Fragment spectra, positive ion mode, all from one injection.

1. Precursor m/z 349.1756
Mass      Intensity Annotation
124.0752  5         C7H10NO+
148.0755  100       C9H10NO+
180.1030  4
224.0912  36        C11H14NO4+
273.1591  92        C16H21N2O2+ (C2H4O3 lost)
289.1543  46        C16H21N2O3+ (C2H4O2 lost)
291.1693  11        C16H23N2O3+ (C2H2O2 lost)
299.1397  11        C17H19N2O3+ (CH6O2 lost)
316.7590  5
331.1629  9
Ion C18H25N2O5+, likely [M+H]+ of C18H24N2O5; structure open. A better scan would help confirm this. (p = 0.77). RT 12.1 min.

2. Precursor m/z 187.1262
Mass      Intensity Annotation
65.9292   5
75.9994   5
83.0852   18        C6H11+ from *C1CCCCC1
88.0214   98        C3H6NS+ (C6H13N lost)
105.0483  8         C3H9N2S+ (C6H10 lost)
142.0696  7
187.1260  100       C9H19N2S+ (precursor)
[M+H]+ of C9H18N2S, probably 3-cyclohexyl-1,1-dimethylthiourea, CN(C)C(=S)NC1CCCCC1. (p = 0.75). RT 11.5 min.
Chance of each structure for C9H18N2S [M+H]+: 0.75 3-cyclohexyl-1,1-dimethylthiourea, CN(C)C(=S)NC1CCCCC1; 0.25 not listed

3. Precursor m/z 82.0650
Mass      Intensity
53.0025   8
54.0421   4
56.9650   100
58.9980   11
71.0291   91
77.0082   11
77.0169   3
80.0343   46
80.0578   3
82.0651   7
Composition C5H8N+; not identified further. This ion alone may not settle the call. Much of the strong signal is not assigned to this ion. RT 11.8 min.

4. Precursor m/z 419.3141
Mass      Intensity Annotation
57.0701   45        C4H9+
71.0855   100       C5H11+
83.0852   7         C6H11+
85.1010   54        C6H13+
145.0096  6
149.0233  64        C8H5O3+
184.0725  8
185.1712  6
Ion C26H43O4+, likely [M+H]+ of C26H42O4; structure open. Class: Benzene and substituted derivatives. (p = 0.97). RT 11.9 min.
Chance of each structure for C26H42O4 [M+H]+: 0.30 Diisononyl phthalate, CC(C)CCCCCCOC(=O)c1ccccc1C(=O)OCCCCCCC(C)C; 0.05 Bis(3,5,5-trimethylhexyl) phthalate, CC(CCOC(=O)c1ccccc1C(=O)OCCC(C)CC(C)(C)C)CC(C)(C)C; 0.03 bis(2,4-dimethylheptyl) benzene-1,2-dicarboxylate, CCCC(C)CC(C)COC(=O)c1ccccc1C(=O)OCC(C)CC(C)CCC; 0.62 not listed

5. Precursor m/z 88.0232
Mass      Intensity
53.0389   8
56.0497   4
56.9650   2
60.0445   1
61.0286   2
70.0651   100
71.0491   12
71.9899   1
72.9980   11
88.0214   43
Unknown. RT 12.1 min.

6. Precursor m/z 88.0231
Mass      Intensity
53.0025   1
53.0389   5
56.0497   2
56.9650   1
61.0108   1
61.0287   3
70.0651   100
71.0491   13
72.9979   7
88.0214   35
No confident match or formula. RT 11.7 min.

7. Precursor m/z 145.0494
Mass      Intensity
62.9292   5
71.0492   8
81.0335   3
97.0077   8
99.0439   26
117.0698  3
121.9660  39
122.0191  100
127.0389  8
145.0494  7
Composition C6H9O4+; not identified further. Much of the strong signal is not assigned to this ion. RT 11.6 min.

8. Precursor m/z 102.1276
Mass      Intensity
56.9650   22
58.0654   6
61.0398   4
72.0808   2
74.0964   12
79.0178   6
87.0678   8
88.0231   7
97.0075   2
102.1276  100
Best ion formula, uncertain: C6H16N+. RT 11.8 min.

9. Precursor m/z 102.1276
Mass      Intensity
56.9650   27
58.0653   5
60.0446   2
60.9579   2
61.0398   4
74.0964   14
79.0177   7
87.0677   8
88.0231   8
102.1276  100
Best ion formula, uncertain: C6H16N+. RT 11.9 min.

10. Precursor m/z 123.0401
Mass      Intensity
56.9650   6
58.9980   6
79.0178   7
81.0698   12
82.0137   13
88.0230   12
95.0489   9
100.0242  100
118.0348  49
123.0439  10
Probably not a sample metabolite as such: magnesium adduct ion, MgC4H7N2O+. (p = 0.92). RT 12.1 min.

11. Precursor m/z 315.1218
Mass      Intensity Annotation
107.0490  34        C7H7O+
123.0439  13        C7H7O2+
133.0645  3
149.0596  100       C9H9O2+
161.0595  5         C10H9O2+
261.0906  3
269.1179  4
279.1011  29        C18H15O3+ (2 H2O lost)
297.1122  25        C18H17O4+ (H2O lost)
315.1227  19        C18H19O5+ (precursor)
Ion C18H19O5+, likely [M+H]+ of C18H18O5; structure open. (p = 0.99). RT 11.6 min.
Chance of each structure for C18H18O5 [M+H]+: 0.23 4-Hydroxyenterolactone, O=C1OCC(Cc2cccc(O)c2)C1Cc1ccc(O)c(O)c1; 0.20 4'-Hydroxyenterolactone, O=C1OCC(Cc2ccc(O)c(O)c2)C1Cc1cccc(O)c1; 0.06 5-Hydroxyenterolactone, O=C1OCC(Cc2cccc(O)c2)C1Cc1cc(O)cc(O)c1; 0.05 2'-Hydroxyenterolactone, O=C1OCC(Cc2cccc(O)c2O)C1Cc1cccc(O)c1; 0.46 not listed

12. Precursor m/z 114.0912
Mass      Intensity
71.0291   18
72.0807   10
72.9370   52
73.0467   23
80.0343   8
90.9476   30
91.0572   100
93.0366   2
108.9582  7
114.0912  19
Composition C6H12NO+; not identified further. This ion alone may not settle the call. Much of the strong signal is not assigned to this ion. RT 11.9 min.

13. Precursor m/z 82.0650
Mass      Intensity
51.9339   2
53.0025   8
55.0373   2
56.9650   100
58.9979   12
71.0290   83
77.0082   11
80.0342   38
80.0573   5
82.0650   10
Composition C5H8N+; not identified further. This ion alone may not settle the call. Much of the strong signal is not assigned to this ion. RT 11.9 min.

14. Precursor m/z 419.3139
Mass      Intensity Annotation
50.8969   5
51.0740   5
57.0702   42        C4H9+
71.0855   100       C5H11+
85.1011   51        C6H13+
127.1479  7         C9H19+
139.9967  6
149.0229  57        C8H5O3+
240.8156  7
370.7924  7
Ion C26H43O4+, likely [M+H]+ of C26H42O4; structure open. Class: Benzene and substituted derivatives. (p = 0.96). RT 11.8 min.
Chance of each structure for C26H42O4 [M+H]+: 0.30 Diisononyl phthalate, CC(C)CCCCCCOC(=O)c1ccccc1C(=O)OCCCCCCC(C)C; 0.05 Bis(3,5,5-trimethylhexyl) phthalate, CC(CCOC(=O)c1ccccc1C(=O)OCCC(C)CC(C)(C)C)CC(C)(C)C; 0.03 bis(2,4-dimethylheptyl) benzene-1,2-dicarboxylate, CCCC(C)CC(C)COC(=O)c1ccccc1C(=O)OCC(C)CC(C)CCC; 0.62 not listed

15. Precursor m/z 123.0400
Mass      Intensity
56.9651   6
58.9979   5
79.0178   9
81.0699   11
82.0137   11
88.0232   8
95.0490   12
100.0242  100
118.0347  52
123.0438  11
Probably not a sample metabolite as such: magnesium adduct ion, MgC4H7N2O+. (p = 0.92). RT 11.5 min.

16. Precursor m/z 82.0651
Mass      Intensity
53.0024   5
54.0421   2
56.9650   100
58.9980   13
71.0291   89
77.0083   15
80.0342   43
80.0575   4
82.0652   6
Composition C5H8N+; not identified further. This ion alone may not settle the call. Much of the strong signal is not assigned to this ion. RT 11.7 min.

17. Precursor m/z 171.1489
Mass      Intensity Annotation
55.0545   2         C4H7+
72.0444   23        C3H6NO+ (C6H13N lost)
83.0854   6         C6H11+ (C3H8N2O lost)
89.0708   52        C3H9N2O+ (C6H10 lost)
92.0808   1
101.0831  1
130.9265  1
147.9638  1
148.0183  2
171.1490  100       C9H19N2O+ (precursor)
Ion C9H19N2O+, likely [M+H]+ of C9H18N2O; structure open. (p = 0.90). RT 11.7 min.
Chance of each structure for C9H18N2O [M+H]+: 0.28 3-Cyclohexyl-1,1-dimethylurea, CN(C)C(=O)NC1CCCCC1; 0.72 not listed

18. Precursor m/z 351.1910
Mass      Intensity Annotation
148.0754  35        C9H10NO+
166.0860  100       C9H12NO2+
194.0808  12        C10H12NO3+
208.0972  14        C11H14NO3+
226.1074  14        C11H16NO4+
231.1486  13        C14H19N2O+
273.1588  51        C16H21N2O2+ (C2H6O3 lost)
291.1693  34        C16H23N2O3+ (C2H4O2 lost)
301.1526  11
319.1644  14        C17H23N2O4+ (CH4O lost)
Best ion formula, uncertain: C18H27N2O5+. (p = 0.64). RT 11.8 min.

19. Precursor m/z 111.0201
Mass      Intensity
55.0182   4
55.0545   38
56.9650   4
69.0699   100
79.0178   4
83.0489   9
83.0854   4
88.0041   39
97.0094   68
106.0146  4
Best ion formula, uncertain: C4H8KO+. This ion alone may not settle the call. Much of the strong signal is not assigned to this ion. RT 11.9 min.

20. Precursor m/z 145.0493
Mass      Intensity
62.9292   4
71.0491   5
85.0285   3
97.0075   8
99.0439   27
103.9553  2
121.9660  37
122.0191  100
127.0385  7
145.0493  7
Composition C6H9O4+; not identified further. Possibly formed in the source. Much of the strong signal is not assigned to this ion. RT 11.7 min.

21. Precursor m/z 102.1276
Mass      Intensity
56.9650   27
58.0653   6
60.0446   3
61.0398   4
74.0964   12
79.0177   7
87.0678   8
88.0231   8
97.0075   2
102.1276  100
Best ion formula, uncertain: C6H16N+. RT 11.6 min.

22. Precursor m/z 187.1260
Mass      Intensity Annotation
52.9219   5
83.0855   18        C6H11+
88.0214   100       C3H6NS+ (C6H13N lost)
145.1335  8
181.9513  6
187.1262  96        C9H19N2S+ (precursor)
Ion C9H19N2S+, likely [M+H]+ of C9H18N2S; structure open. (p = 0.81). RT 12.1 min.
Chance of each structure for C9H18N2S [M+H]+: 0.06 3-butyl-2,3,6,7-tetrahydro-1,4-thiazepin-5-amine, CCCCC1CSCCC(N)=N1; 0.05 3-(2-methylpropyl)-2,3,6,7-tetrahydro-1,4-thiazepin-5-amine, CC(C)CC1CSCCC(N)=N1; 0.04 CSCC(N)=NC1CCCCC1 (in silico); 0.85 not listed

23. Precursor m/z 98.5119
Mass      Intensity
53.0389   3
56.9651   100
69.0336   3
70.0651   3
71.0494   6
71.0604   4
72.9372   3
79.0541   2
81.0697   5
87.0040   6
Unassigned. RT 12.1 min.

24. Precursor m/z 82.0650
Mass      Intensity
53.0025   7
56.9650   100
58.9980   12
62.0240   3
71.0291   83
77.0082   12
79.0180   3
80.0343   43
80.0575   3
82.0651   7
Composition C5H8N+; not identified further. This ion alone may not settle the call. Much of the strong signal is not assigned to this ion. RT 12.1 min.

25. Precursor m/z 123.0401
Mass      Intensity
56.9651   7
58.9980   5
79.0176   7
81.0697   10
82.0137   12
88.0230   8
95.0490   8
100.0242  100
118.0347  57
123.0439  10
Probably not a sample metabolite as such: magnesium adduct ion, MgC4H7N2O+. (p = 0.92). RT 11.9 min.

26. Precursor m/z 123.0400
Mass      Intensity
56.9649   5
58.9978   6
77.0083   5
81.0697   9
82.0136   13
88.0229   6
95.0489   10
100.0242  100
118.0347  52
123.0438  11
Probably not a sample metabolite as such: magnesium adduct ion, MgC4H7N2O+. (p = 0.92). RT 11.6 min.

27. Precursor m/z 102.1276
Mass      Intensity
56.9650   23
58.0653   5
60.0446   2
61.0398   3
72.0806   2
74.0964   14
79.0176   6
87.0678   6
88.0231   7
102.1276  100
Best ion formula, uncertain: C6H16N+. RT 12.1 min.

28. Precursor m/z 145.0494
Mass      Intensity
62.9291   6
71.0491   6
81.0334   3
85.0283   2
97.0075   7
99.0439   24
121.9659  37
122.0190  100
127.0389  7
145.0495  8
Composition C6H9O4+; not identified further. Possibly formed in the source. Much of the strong signal is not assigned to this ion. RT 11.9 min.

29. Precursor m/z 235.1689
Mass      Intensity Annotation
107.0855  7         C8H11+
123.1165  7         C9H15+
133.1010  10        C10H13+
147.1160  7         C11H15+ (C4H8O2 lost)
175.1476  11        C13H19+ (C2H4O2 lost)
179.1057  20        C11H15O2+ (C4H8 lost)
189.0430  8
189.1636  44        C14H21+ (CH2O2 lost)
217.1582  13        C15H21O+ (H2O lost)
235.1687  100       C15H23O2+ (precursor)
Ion C15H23O2+, likely [M+H]+ of C15H22O2; structure open. (p = 0.86). RT 12.0 min.
Chance of each structure for C15H22O2 [M+H]+: 0.48 Valerenic acid, CC(=CC1CCC(C)C2CCC(C)=C12)C(=O)O; 0.03 CC1=C2CCC(C(=O)O)C23CCC(C3)C1(C)C; 0.49 not listed

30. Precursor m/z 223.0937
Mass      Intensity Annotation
85.1056   2
107.0851  3         C8H11+
121.0651  4         C8H9O+
145.1008  3
167.0706  5         C9H11O3+ (CH5NaO lost)
223.0940  100       C10H16NaO4+ (precursor)
Best ion formula, uncertain: C10H16NaO4+. (p = 0.77). RT 11.5 min.
Chance of each structure for C10H16O4 [M+Na]+: 0.13 dimethyl 2-methyl-5-methylidenehexanedioate, C=C(CCC(C)C(=O)OC)C(=O)OC; 0.87 not listed

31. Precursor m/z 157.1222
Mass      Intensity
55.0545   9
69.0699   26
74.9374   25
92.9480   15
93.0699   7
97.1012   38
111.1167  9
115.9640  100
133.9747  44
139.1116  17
Composition C9H17O2+; not identified further. A better scan would help confirm this. Much of the strong signal is not assigned to this ion. RT 11.8 min.

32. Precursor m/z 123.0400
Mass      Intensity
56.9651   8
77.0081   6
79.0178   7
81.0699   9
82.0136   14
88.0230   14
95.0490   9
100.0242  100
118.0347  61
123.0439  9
Probably not a sample metabolite as such: magnesium adduct ion, MgC4H7N2O+. (p = 0.92). RT 12.0 min.

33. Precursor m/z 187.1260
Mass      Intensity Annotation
70.8925   6
71.0273   5
83.0853   15        C6H11+ from *C1CCCCC1
88.0214   98        C3H6NS+ (C6H13N lost)
92.0785   11
145.1013  8
145.1337  7
159.1141  8
187.1261  100       C9H19N2S+ (precursor)
[M+H]+ of C9H18N2S, probably 3-cyclohexyl-1,1-dimethylthiourea, CN(C)C(=S)NC1CCCCC1. A better scan would help confirm this. (p = 0.73). RT 11.8 min.
Chance of each structure for C9H18N2S [M+H]+: 0.73 3-cyclohexyl-1,1-dimethylthiourea, CN(C)C(=S)NC1CCCCC1; 0.27 not listed

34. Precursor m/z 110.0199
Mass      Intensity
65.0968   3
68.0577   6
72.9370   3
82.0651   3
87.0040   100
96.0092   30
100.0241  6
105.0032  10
Probably not a sample metabolite as such: magnesium adduct ion, MgC2H4N3O+. (p = 0.92). RT 11.7 min.

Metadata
Organism: Homo sapiens
Method: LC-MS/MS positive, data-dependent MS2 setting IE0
Extract: lyophilized
Material: stool
Treatment: omnivore diet
Dataset: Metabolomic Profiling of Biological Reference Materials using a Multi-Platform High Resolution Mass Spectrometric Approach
